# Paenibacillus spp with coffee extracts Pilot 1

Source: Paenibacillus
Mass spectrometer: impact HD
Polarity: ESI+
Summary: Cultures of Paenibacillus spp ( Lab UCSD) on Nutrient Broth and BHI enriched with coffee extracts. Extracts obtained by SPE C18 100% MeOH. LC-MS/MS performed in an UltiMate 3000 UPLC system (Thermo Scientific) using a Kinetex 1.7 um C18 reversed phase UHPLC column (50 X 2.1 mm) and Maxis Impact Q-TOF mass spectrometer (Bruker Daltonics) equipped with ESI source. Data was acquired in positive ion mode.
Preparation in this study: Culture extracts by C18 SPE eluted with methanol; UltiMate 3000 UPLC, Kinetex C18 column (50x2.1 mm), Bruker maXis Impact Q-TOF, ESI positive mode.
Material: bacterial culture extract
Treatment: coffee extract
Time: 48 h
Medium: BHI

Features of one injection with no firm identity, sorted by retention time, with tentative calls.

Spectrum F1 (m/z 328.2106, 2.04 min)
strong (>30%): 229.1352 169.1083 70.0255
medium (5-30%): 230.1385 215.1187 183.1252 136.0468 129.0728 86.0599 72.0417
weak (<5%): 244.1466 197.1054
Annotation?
Fragments with one fitting formula: 169.1083 C7H13N4O+, 86.0599 C4H8NO+.

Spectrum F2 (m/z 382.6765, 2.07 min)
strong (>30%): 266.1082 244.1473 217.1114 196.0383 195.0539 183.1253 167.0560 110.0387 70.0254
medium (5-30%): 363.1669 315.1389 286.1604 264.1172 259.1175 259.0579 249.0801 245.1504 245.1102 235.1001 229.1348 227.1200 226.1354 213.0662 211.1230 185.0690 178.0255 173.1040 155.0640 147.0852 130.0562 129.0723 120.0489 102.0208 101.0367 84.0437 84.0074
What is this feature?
Fragments with one fitting formula: 84.0437 C4H6NO+, 84.0074 C3H2NO2+.

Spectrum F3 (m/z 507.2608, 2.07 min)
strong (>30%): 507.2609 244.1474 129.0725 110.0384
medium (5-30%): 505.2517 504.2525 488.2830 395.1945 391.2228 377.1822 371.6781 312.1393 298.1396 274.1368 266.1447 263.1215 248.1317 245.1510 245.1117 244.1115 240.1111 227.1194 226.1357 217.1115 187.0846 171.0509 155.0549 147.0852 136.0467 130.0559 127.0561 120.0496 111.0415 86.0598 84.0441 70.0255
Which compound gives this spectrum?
Fragments with one fitting formula: 86.0598 C4H8NO+, 84.0441 C4H6NO+.

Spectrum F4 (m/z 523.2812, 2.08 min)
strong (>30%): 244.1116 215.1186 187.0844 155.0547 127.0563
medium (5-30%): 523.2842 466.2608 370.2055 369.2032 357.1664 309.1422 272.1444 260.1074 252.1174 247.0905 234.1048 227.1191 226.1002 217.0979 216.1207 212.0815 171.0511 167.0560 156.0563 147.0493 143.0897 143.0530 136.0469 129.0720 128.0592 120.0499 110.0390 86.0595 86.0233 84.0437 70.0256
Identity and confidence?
Fragments with one fitting formula: 86.0595 C4H8NO+, 86.0233 C3H4NO2+, 84.0437 C4H6NO+.

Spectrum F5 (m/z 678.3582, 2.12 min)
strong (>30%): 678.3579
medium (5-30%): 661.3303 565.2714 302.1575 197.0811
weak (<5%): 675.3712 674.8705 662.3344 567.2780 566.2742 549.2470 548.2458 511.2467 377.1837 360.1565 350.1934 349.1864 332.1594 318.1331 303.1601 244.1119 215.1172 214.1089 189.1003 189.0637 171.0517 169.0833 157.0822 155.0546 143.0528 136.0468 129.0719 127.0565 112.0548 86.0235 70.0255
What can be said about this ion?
Neutral losses: NH3 to 661.3303. Fragments with one fitting formula: 86.0235 C3H4NO2+.

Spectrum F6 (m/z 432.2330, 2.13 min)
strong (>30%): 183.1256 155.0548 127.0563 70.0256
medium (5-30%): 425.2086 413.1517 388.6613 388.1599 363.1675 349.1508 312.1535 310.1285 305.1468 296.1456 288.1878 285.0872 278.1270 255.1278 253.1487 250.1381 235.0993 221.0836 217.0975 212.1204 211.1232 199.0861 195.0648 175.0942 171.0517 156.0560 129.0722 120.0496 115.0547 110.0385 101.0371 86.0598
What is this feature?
Fragments with one fitting formula: 115.0547 C9H7+, 86.0598 C4H8NO+.

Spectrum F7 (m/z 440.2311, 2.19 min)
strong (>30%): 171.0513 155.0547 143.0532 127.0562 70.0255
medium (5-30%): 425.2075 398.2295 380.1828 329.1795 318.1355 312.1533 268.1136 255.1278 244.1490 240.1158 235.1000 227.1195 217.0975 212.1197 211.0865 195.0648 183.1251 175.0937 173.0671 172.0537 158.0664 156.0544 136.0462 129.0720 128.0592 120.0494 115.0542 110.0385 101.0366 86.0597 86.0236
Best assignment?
Fragments with one fitting formula: 115.0542 C9H7+, 86.0597 C4H8NO+, 86.0236 C3H4NO2+.

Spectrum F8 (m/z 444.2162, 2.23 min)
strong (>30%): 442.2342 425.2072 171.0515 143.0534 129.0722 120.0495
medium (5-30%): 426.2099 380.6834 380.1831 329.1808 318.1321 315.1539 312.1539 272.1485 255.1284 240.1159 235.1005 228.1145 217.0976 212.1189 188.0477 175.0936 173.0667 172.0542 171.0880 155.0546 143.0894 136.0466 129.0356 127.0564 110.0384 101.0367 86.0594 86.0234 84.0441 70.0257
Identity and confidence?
Fragments with one fitting formula: 86.0594 C4H8NO+, 86.0234 C3H4NO2+, 84.0441 C4H6NO+.

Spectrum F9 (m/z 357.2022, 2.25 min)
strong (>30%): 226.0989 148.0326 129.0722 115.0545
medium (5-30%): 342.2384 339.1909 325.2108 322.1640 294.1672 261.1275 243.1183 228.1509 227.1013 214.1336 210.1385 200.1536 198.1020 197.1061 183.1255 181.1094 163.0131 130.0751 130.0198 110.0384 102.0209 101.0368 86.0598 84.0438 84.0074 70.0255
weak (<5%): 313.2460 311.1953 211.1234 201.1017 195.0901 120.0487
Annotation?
Neutral losses: H2O to 339.1909. Fragments with one fitting formula: 115.0545 C9H7+, 86.0598 C4H8NO+, 84.0438 C4H6NO+, 84.0074 C3H2NO2+. Possible markers: 84.0438 (glutamate or glutamine fragment).

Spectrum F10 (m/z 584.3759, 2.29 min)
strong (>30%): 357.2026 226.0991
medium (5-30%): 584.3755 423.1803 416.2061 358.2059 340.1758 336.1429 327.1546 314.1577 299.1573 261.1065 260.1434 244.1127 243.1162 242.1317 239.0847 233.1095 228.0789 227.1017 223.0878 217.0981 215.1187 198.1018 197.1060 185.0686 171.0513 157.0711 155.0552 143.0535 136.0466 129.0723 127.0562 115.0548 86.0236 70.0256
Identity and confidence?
Fragments with one fitting formula: 115.0548 C9H7+, 86.0236 C3H4NO2+.

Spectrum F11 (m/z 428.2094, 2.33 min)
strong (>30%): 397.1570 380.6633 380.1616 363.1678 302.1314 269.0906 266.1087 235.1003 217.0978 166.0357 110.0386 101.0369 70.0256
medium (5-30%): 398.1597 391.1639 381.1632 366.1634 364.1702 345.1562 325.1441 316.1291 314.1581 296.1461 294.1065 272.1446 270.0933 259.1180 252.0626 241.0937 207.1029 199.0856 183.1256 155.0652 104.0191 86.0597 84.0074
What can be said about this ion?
Likely calcium adduct ion: CaC17H39NO6Cl+.

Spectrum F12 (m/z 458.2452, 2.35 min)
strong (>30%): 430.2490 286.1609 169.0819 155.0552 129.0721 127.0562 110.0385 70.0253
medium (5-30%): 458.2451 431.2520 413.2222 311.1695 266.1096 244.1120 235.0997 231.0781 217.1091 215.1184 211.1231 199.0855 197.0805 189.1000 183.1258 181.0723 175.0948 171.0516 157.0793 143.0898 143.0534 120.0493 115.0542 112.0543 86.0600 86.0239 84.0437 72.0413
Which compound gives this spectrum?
Neutral losses: CO to 430.2490, CH3NO to 413.2222. Fragments with one fitting formula: 115.0542 C9H7+, 86.0600 C4H8NO+, 86.0239 C3H4NO2+, 84.0437 C4H6NO+.

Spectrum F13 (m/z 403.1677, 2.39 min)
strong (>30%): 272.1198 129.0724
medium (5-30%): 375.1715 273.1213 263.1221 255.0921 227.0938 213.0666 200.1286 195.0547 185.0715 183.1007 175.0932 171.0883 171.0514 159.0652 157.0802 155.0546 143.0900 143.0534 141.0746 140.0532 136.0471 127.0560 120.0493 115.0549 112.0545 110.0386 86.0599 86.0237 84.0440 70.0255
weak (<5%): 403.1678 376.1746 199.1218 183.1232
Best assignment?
Neutral losses: CO to 375.1715. Fragments with one fitting formula: 115.0549 C9H7+, 86.0599 C4H8NO+, 86.0237 C3H4NO2+, 84.0440 C4H6NO+. Possible markers: 84.0440 (glutamate or glutamine fragment).

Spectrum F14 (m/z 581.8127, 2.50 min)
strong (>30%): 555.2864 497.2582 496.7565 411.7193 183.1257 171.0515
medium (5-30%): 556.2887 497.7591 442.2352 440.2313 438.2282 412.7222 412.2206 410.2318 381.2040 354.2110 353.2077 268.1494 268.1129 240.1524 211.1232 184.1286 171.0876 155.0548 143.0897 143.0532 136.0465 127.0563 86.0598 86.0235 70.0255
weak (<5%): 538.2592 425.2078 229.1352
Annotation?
Fragments with one fitting formula: 171.0876 C6H11N4O2+, 86.0598 C4H8NO+, 86.0235 C3H4NO2+.

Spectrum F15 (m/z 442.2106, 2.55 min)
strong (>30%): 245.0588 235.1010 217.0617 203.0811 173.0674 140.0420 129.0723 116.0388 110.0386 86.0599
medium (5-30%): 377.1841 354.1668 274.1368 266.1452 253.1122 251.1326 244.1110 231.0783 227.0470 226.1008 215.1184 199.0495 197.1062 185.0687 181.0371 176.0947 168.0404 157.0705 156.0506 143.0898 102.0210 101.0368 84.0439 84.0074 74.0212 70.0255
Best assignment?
Fragments with one fitting formula: 168.0404 C6H6N3O3+, 86.0599 C4H8NO+, 84.0439 C4H6NO+, 84.0074 C3H2NO2+.

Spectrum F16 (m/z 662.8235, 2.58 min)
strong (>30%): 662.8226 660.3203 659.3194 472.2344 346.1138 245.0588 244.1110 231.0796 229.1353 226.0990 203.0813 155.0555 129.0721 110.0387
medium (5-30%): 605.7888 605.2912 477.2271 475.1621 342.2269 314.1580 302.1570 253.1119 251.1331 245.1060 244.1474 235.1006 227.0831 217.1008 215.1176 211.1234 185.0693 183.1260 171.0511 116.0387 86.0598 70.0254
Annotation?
Fragments with one fitting formula: 86.0598 C4H8NO+.
